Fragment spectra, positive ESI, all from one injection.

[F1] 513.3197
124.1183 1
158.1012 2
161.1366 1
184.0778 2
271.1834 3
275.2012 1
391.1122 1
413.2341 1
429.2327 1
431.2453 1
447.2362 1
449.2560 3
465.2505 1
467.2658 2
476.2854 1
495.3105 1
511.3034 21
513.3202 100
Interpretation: Tentative composition C24H50O9P+. The call may need more than this one scan. Eluted at 6.1 min.

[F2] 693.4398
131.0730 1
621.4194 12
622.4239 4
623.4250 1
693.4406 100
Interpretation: Composition C33H66NaO13+; not identified further. Another ion of the same compound would help confirm this. Eluted at 6.1 min.

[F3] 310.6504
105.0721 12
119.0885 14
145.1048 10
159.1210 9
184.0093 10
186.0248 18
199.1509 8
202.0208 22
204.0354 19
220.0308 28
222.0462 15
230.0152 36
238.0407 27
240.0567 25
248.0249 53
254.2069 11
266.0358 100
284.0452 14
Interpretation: No confident match or formula. Eluted at 6.3 min.

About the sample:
Organism or sample type: Mus musculus
Instrument: impact
Treatment: Trypanosoma cruzi infection (CL+Luc)
Time: day 3 post-infection
Infection phase: post
Method: LC-MS C18 positive ESI, maXis Impact
Latitude and longitude as deposited: 32.84 N, 117.26 W
Material: feces
Health: Chagas disease (infected)
Extract: 50% methanol
